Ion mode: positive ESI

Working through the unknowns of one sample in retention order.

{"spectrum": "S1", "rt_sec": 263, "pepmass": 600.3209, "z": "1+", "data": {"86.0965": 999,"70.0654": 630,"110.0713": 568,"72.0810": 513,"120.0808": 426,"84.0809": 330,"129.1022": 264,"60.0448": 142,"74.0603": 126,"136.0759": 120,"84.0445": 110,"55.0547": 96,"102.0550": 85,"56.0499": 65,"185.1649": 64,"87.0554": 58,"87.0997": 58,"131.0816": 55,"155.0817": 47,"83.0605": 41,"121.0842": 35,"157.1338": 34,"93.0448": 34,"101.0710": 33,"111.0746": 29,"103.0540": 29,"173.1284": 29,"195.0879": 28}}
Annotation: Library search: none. No confident formula. Fragments with one fitting formula: 136.0759 C8H10NO+, 131.0816 C5H11N2O2+, 129.1022 C6H13N2O+, 120.0808 C8H10N+, 110.0713 C5H8N3+, 102.0550 C4H8NO2+, 87.0554 C3H7N2O+, 86.0965 C5H12N+, 84.0809 C5H10N+, 84.0445 C4H6NO+, 74.0603 C3H8NO+, 72.0810 C4H10N+, 70.0654 C4H8N+, 60.0448 C2H6NO+, 56.0499 C3H6N+, 55.0547 C4H7+. Possible markers: 120.0808 (phenylalanine immonium), 110.0713 (histidine immonium), 86.0965 (leucine or isoleucine immonium).

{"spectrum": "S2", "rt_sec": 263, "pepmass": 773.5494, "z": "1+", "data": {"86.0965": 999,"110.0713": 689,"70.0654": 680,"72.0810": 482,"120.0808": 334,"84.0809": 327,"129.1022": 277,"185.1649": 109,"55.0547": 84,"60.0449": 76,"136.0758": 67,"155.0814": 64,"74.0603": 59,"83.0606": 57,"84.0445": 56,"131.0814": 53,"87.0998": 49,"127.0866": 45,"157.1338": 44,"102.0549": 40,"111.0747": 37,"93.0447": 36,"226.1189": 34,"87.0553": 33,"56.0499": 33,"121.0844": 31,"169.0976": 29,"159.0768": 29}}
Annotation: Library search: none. No confident formula. Fragments with one fitting formula: 155.0814 C7H11N2O2+, 136.0758 C8H10NO+, 131.0814 C5H11N2O2+, 129.1022 C6H13N2O+, 120.0808 C8H10N+, 110.0713 C5H8N3+, 86.0965 C5H12N+, 84.0809 C5H10N+, 84.0445 C4H6NO+, 83.0606 C4H7N2+, 74.0603 C3H8NO+, 72.0810 C4H10N+, 70.0654 C4H8N+, 60.0449 C2H6NO+, 55.0547 C4H7+. Possible markers: 120.0808 (phenylalanine immonium), 110.0713 (histidine immonium), 86.0965 (leucine or isoleucine immonium).

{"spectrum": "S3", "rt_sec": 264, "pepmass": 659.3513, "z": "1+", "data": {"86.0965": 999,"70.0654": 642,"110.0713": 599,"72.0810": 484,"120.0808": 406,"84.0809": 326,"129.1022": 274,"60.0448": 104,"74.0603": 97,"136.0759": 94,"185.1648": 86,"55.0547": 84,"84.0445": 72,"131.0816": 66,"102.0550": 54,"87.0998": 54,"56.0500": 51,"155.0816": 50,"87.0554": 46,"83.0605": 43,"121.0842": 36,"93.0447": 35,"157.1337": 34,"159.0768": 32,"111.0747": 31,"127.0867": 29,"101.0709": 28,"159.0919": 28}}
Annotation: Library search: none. No confident formula. Fragments with one fitting formula: 136.0759 C8H10NO+, 131.0816 C5H11N2O2+, 129.1022 C6H13N2O+, 120.0808 C8H10N+, 110.0713 C5H8N3+, 102.0550 C4H8NO2+, 86.0965 C5H12N+, 84.0809 C5H10N+, 84.0445 C4H6NO+, 74.0603 C3H8NO+, 72.0810 C4H10N+, 70.0654 C4H8N+, 60.0448 C2H6NO+, 56.0500 C3H6N+, 55.0547 C4H7+. Possible markers: 120.0808 (phenylalanine immonium), 110.0713 (histidine immonium), 86.0965 (leucine or isoleucine immonium).

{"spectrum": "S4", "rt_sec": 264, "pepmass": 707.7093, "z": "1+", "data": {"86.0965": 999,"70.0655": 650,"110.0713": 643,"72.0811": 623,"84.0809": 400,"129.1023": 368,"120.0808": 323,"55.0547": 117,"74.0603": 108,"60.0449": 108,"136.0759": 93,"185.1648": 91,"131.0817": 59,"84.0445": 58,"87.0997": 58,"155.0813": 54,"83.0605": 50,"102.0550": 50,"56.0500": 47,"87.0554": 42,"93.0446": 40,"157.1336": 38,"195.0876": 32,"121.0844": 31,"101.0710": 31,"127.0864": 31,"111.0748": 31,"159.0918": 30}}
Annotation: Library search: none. No confident formula. Fragments with one fitting formula: 155.0813 C7H11N2O2+, 136.0759 C8H10NO+, 131.0817 C5H11N2O2+, 129.1023 C6H13N2O+, 120.0808 C8H10N+, 110.0713 C5H8N3+, 86.0965 C5H12N+, 84.0809 C5H10N+, 84.0445 C4H6NO+, 83.0605 C4H7N2+, 74.0603 C3H8NO+, 72.0811 C4H10N+, 70.0655 C4H8N+, 60.0449 C2H6NO+, 55.0547 C4H7+. Possible markers: 120.0808 (phenylalanine immonium), 110.0713 (histidine immonium), 86.0965 (leucine or isoleucine immonium).

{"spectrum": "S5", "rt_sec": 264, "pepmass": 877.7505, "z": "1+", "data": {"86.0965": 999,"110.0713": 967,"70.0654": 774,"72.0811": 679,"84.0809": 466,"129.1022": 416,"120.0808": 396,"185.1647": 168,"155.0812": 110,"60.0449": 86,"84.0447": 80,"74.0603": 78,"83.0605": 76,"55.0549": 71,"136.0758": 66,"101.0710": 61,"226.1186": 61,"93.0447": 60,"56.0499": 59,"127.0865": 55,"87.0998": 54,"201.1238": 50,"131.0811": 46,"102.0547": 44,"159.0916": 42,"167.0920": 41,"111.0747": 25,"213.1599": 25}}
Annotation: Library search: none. No confident formula. Fragments with one fitting formula: 155.0812 C7H11N2O2+, 136.0758 C8H10NO+, 129.1022 C6H13N2O+, 127.0865 C6H11N2O+, 120.0808 C8H10N+, 110.0713 C5H8N3+, 101.0710 C4H9N2O+, 93.0447 C5H5N2+, 86.0965 C5H12N+, 84.0809 C5H10N+, 84.0447 C4H6NO+, 83.0605 C4H7N2+, 74.0603 C3H8NO+, 72.0811 C4H10N+, 70.0654 C4H8N+, 60.0449 C2H6NO+, 56.0499 C3H6N+, 55.0549 C4H7+. Possible markers: 120.0808 (phenylalanine immonium), 110.0713 (histidine immonium), 86.0965 (leucine or isoleucine immonium).

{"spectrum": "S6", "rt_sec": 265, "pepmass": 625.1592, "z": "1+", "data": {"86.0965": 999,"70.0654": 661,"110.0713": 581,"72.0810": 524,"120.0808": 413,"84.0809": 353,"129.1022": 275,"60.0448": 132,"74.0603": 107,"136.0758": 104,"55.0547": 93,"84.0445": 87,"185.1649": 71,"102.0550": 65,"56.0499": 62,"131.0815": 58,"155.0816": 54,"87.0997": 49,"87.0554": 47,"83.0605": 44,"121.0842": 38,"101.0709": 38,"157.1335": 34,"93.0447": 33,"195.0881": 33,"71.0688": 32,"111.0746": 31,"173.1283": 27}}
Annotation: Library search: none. No confident formula. Fragments with one fitting formula: 155.0816 C7H11N2O2+, 136.0758 C8H10NO+, 131.0815 C5H11N2O2+, 129.1022 C6H13N2O+, 120.0808 C8H10N+, 110.0713 C5H8N3+, 102.0550 C4H8NO2+, 86.0965 C5H12N+, 84.0809 C5H10N+, 84.0445 C4H6NO+, 74.0603 C3H8NO+, 72.0810 C4H10N+, 70.0654 C4H8N+, 60.0448 C2H6NO+, 56.0499 C3H6N+, 55.0547 C4H7+. Possible markers: 120.0808 (phenylalanine immonium), 110.0713 (histidine immonium), 86.0965 (leucine or isoleucine immonium).

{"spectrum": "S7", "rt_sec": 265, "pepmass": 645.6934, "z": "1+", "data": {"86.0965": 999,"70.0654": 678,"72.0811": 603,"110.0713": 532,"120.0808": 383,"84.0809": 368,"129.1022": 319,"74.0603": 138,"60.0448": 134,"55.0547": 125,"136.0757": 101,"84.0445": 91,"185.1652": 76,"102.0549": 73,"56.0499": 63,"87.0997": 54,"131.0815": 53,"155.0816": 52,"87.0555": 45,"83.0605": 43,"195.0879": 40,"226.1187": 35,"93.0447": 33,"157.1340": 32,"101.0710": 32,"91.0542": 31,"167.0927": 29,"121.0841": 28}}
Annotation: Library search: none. No confident formula. Fragments with one fitting formula: 155.0816 C7H11N2O2+, 136.0757 C8H10NO+, 131.0815 C5H11N2O2+, 129.1022 C6H13N2O+, 120.0808 C8H10N+, 110.0713 C5H8N3+, 102.0549 C4H8NO2+, 86.0965 C5H12N+, 84.0809 C5H10N+, 84.0445 C4H6NO+, 74.0603 C3H8NO+, 72.0811 C4H10N+, 70.0654 C4H8N+, 60.0448 C2H6NO+, 56.0499 C3H6N+, 55.0547 C4H7+. Possible markers: 120.0808 (phenylalanine immonium), 110.0713 (histidine immonium), 86.0965 (leucine or isoleucine immonium).

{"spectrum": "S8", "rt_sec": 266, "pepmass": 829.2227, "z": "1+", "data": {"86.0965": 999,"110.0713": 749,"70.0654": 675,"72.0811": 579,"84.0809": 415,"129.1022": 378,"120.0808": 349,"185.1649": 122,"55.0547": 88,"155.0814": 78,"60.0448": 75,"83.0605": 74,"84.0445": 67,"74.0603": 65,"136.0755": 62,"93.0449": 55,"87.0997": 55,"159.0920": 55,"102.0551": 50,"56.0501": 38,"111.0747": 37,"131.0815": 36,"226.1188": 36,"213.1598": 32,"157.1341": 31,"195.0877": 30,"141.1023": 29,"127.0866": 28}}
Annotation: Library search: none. No confident formula. Fragments with one fitting formula: 159.0920 C10H11N2+, 155.0814 C7H11N2O2+, 136.0755 C8H10NO+, 129.1022 C6H13N2O+, 120.0808 C8H10N+, 110.0713 C5H8N3+, 93.0449 C5H5N2+, 86.0965 C5H12N+, 84.0809 C5H10N+, 84.0445 C4H6NO+, 83.0605 C4H7N2+, 74.0603 C3H8NO+, 72.0811 C4H10N+, 70.0654 C4H8N+, 60.0448 C2H6NO+, 55.0547 C4H7+. Possible markers: 120.0808 (phenylalanine immonium), 110.0713 (histidine immonium), 86.0965 (leucine or isoleucine immonium).

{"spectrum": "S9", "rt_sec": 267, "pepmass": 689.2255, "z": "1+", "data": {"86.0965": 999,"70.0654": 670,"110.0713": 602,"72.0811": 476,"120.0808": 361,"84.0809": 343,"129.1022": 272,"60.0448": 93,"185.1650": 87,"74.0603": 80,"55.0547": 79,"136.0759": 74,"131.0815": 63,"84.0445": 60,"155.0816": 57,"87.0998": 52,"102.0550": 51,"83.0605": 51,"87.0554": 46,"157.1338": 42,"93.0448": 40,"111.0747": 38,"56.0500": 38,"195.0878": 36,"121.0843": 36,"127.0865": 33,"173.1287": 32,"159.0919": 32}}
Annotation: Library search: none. Ranked ion formulas (unconfirmed): C26H37N6O16+, score 0.09. Fragments with one fitting formula: 155.0816 C7H11N2O2+, 136.0759 C8H10NO+, 131.0815 C5H11N2O2+, 129.1022 C6H13N2O+, 120.0808 C8H10N+, 110.0713 C5H8N3+, 102.0550 C4H8NO2+, 86.0965 C5H12N+, 84.0809 C5H10N+, 84.0445 C4H6NO+, 83.0605 C4H7N2+, 74.0603 C3H8NO+, 72.0811 C4H10N+, 70.0654 C4H8N+, 60.0448 C2H6NO+, 55.0547 C4H7+. Possible markers: 120.0808 (phenylalanine immonium), 110.0713 (histidine immonium), 86.0965 (leucine or isoleucine immonium).

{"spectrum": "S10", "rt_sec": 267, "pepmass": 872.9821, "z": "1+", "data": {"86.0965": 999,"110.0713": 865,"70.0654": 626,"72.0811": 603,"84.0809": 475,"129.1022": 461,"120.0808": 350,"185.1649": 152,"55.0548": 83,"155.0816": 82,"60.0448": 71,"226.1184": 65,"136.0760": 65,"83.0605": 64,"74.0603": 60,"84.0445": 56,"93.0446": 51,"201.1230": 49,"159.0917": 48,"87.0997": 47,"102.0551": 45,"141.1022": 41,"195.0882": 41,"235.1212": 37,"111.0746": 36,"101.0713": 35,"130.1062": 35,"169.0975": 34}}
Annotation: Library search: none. No confident formula. Fragments with one fitting formula: 155.0816 C7H11N2O2+, 136.0760 C8H10NO+, 129.1022 C6H13N2O+, 120.0808 C8H10N+, 110.0713 C5H8N3+, 93.0446 C5H5N2+, 86.0965 C5H12N+, 84.0809 C5H10N+, 84.0445 C4H6NO+, 83.0605 C4H7N2+, 74.0603 C3H8NO+, 72.0811 C4H10N+, 70.0654 C4H8N+, 60.0448 C2H6NO+, 55.0548 C4H7+. Possible markers: 120.0808 (phenylalanine immonium), 110.0713 (histidine immonium), 86.0965 (leucine or isoleucine immonium).

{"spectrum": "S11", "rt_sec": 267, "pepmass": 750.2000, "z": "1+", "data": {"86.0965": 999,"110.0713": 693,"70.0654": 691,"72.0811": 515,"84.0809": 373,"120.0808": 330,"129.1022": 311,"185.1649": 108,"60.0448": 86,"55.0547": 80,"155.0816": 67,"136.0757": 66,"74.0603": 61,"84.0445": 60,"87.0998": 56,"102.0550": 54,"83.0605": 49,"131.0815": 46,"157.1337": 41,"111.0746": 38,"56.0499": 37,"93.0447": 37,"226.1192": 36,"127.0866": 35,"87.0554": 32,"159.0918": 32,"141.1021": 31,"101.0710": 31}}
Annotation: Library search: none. Ranked ion formulas (unconfirmed): C20H40N5O25+, score 0.12. Fragments with one fitting formula: 155.0816 C7H11N2O2+, 136.0757 C8H10NO+, 129.1022 C6H13N2O+, 120.0808 C8H10N+, 110.0713 C5H8N3+, 102.0550 C4H8NO2+, 86.0965 C5H12N+, 84.0809 C5H10N+, 84.0445 C4H6NO+, 74.0603 C3H8NO+, 72.0811 C4H10N+, 70.0654 C4H8N+, 60.0448 C2H6NO+, 55.0547 C4H7+. Possible markers: 120.0808 (phenylalanine immonium), 110.0713 (histidine immonium), 86.0965 (leucine or isoleucine immonium).

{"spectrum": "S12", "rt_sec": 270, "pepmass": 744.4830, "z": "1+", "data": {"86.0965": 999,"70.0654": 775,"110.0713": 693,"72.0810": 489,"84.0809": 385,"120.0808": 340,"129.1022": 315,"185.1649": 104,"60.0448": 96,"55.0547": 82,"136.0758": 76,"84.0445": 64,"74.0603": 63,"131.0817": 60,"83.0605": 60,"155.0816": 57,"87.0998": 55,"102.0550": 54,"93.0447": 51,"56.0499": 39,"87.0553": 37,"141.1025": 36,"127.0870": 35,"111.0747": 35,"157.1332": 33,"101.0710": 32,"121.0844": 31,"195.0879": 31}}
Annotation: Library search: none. No confident formula. Fragments with one fitting formula: 155.0816 C7H11N2O2+, 136.0758 C8H10NO+, 131.0817 C5H11N2O2+, 129.1022 C6H13N2O+, 120.0808 C8H10N+, 110.0713 C5H8N3+, 102.0550 C4H8NO2+, 93.0447 C5H5N2+, 86.0965 C5H12N+, 84.0809 C5H10N+, 84.0445 C4H6NO+, 83.0605 C4H7N2+, 74.0603 C3H8NO+, 72.0810 C4H10N+, 70.0654 C4H8N+, 60.0448 C2H6NO+, 55.0547 C4H7+. Possible markers: 120.0808 (phenylalanine immonium), 110.0713 (histidine immonium), 86.0965 (leucine or isoleucine immonium).

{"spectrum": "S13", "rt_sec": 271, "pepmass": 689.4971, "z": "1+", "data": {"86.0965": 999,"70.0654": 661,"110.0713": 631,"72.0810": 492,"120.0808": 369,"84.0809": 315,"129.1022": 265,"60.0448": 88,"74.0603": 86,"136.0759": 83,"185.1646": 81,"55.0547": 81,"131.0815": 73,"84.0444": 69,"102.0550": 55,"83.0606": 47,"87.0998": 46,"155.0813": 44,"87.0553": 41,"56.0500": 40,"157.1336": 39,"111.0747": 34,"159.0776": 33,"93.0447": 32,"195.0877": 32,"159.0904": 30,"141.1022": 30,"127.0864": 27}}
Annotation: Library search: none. No confident formula. Fragments with one fitting formula: 136.0759 C8H10NO+, 131.0815 C5H11N2O2+, 129.1022 C6H13N2O+, 120.0808 C8H10N+, 110.0713 C5H8N3+, 102.0550 C4H8NO2+, 86.0965 C5H12N+, 84.0809 C5H10N+, 84.0444 C4H6NO+, 74.0603 C3H8NO+, 72.0810 C4H10N+, 70.0654 C4H8N+, 60.0448 C2H6NO+, 55.0547 C4H7+. Possible markers: 120.0808 (phenylalanine immonium), 110.0713 (histidine immonium), 86.0965 (leucine or isoleucine immonium).

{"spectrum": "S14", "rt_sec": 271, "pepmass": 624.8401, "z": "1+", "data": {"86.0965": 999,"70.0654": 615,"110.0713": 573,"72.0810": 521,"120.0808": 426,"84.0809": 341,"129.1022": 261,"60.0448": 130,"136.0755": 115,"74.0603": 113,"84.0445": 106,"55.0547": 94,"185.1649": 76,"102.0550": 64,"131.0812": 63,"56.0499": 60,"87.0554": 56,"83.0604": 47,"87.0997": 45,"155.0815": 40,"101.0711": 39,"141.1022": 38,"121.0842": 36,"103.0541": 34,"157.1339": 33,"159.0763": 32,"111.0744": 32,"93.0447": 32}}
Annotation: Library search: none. No confident formula. Fragments with one fitting formula: 136.0755 C8H10NO+, 131.0812 C5H11N2O2+, 129.1022 C6H13N2O+, 120.0808 C8H10N+, 110.0713 C5H8N3+, 102.0550 C4H8NO2+, 87.0554 C3H7N2O+, 86.0965 C5H12N+, 84.0809 C5H10N+, 84.0445 C4H6NO+, 74.0603 C3H8NO+, 72.0810 C4H10N+, 70.0654 C4H8N+, 60.0448 C2H6NO+, 56.0499 C3H6N+, 55.0547 C4H7+. Possible markers: 120.0808 (phenylalanine immonium), 110.0713 (histidine immonium), 86.0965 (leucine or isoleucine immonium).

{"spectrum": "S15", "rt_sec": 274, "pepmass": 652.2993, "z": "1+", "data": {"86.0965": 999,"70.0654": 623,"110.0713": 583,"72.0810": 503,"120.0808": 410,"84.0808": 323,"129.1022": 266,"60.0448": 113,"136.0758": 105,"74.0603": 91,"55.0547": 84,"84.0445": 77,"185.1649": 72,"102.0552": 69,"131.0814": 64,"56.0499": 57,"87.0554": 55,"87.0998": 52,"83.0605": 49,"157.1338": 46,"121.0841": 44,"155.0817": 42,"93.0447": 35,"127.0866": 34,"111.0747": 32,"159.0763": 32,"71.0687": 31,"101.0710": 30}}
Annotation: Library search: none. No confident formula. Fragments with one fitting formula: 136.0758 C8H10NO+, 131.0814 C5H11N2O2+, 129.1022 C6H13N2O+, 120.0808 C8H10N+, 110.0713 C5H8N3+, 102.0552 C4H8NO2+, 87.0554 C3H7N2O+, 86.0965 C5H12N+, 84.0808 C5H10N+, 84.0445 C4H6NO+, 74.0603 C3H8NO+, 72.0810 C4H10N+, 70.0654 C4H8N+, 60.0448 C2H6NO+, 56.0499 C3H6N+, 55.0547 C4H7+. Possible markers: 120.0808 (phenylalanine immonium), 110.0713 (histidine immonium), 86.0965 (leucine or isoleucine immonium).

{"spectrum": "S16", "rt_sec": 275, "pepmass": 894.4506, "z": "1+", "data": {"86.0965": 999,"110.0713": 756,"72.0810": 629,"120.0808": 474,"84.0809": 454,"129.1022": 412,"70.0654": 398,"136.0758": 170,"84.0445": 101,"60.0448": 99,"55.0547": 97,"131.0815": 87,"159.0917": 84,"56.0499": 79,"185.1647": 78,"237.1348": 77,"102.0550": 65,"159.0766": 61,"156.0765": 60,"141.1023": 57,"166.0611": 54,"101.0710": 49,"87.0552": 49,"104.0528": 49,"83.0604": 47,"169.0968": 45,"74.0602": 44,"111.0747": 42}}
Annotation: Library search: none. No confident formula. Fragments with one fitting formula: 159.0917 C10H11N2+, 159.0766 C6H11N2O3+, 156.0765 C6H10N3O2+, 141.1023 C7H13N2O+, 136.0758 C8H10NO+, 131.0815 C5H11N2O2+, 129.1022 C6H13N2O+, 120.0808 C8H10N+, 110.0713 C5H8N3+, 102.0550 C4H8NO2+, 86.0965 C5H12N+, 84.0809 C5H10N+, 84.0445 C4H6NO+, 72.0810 C4H10N+, 70.0654 C4H8N+, 60.0448 C2H6NO+, 56.0499 C3H6N+, 55.0547 C4H7+. Possible markers: 136.0758 (tyrosine immonium), 120.0808 (phenylalanine immonium), 110.0713 (histidine immonium).

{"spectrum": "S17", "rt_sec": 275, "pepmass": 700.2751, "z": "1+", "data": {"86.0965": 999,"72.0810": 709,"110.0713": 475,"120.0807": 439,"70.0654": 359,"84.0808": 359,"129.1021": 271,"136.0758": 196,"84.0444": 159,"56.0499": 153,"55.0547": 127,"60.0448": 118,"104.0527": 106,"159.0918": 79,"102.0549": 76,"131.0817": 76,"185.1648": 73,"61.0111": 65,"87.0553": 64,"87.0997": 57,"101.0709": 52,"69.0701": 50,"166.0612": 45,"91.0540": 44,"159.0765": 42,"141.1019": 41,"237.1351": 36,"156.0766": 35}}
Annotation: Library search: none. Ranked ion formulas (unconfirmed): C27H46N3O18+, score 0.27. Fragments with one fitting formula: 159.0918 C10H11N2+, 136.0758 C8H10NO+, 131.0817 C5H11N2O2+, 129.1021 C6H13N2O+, 120.0807 C8H10N+, 110.0713 C5H8N3+, 102.0549 C4H8NO2+, 101.0709 C4H9N2O+, 87.0553 C3H7N2O+, 86.0965 C5H12N+, 84.0808 C5H10N+, 84.0444 C4H6NO+, 72.0810 C4H10N+, 70.0654 C4H8N+, 69.0701 C5H9+, 60.0448 C2H6NO+, 56.0499 C3H6N+, 55.0547 C4H7+. Possible markers: 136.0758 (tyrosine immonium), 120.0807 (phenylalanine immonium), 110.0713 (histidine immonium).

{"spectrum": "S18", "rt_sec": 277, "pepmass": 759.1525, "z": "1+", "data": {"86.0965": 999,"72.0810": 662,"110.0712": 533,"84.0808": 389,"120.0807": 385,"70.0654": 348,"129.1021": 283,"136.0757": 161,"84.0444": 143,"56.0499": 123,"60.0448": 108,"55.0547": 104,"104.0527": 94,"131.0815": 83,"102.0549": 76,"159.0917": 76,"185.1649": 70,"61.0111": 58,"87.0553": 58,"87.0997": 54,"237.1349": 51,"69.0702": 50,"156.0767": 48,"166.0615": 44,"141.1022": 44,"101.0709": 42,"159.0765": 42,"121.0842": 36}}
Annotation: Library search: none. No confident formula. Fragments with one fitting formula: 159.0917 C10H11N2+, 136.0757 C8H10NO+, 131.0815 C5H11N2O2+, 129.1021 C6H13N2O+, 120.0807 C8H10N+, 110.0712 C5H8N3+, 102.0549 C4H8NO2+, 87.0553 C3H7N2O+, 86.0965 C5H12N+, 84.0808 C5H10N+, 84.0444 C4H6NO+, 72.0810 C4H10N+, 70.0654 C4H8N+, 69.0702 C5H9+, 60.0448 C2H6NO+, 56.0499 C3H6N+, 55.0547 C4H7+. Possible markers: 136.0757 (tyrosine immonium), 120.0807 (phenylalanine immonium), 110.0712 (histidine immonium).

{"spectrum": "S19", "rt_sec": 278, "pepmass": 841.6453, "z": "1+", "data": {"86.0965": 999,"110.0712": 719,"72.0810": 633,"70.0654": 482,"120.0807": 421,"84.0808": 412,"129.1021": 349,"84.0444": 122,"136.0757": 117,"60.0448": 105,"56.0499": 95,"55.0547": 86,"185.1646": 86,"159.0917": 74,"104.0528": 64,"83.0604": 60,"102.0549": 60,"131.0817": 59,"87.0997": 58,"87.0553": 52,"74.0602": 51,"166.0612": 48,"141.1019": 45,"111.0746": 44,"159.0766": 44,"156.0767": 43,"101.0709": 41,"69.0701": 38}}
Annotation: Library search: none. No confident formula. Fragments with one fitting formula: 159.0917 C10H11N2+, 136.0757 C8H10NO+, 131.0817 C5H11N2O2+, 129.1021 C6H13N2O+, 120.0807 C8H10N+, 110.0712 C5H8N3+, 102.0549 C4H8NO2+, 87.0553 C3H7N2O+, 86.0965 C5H12N+, 84.0808 C5H10N+, 84.0444 C4H6NO+, 83.0604 C4H7N2+, 74.0602 C3H8NO+, 72.0810 C4H10N+, 70.0654 C4H8N+, 60.0448 C2H6NO+, 56.0499 C3H6N+, 55.0547 C4H7+. Possible markers: 120.0807 (phenylalanine immonium), 110.0712 (histidine immonium), 86.0965 (leucine or isoleucine immonium).
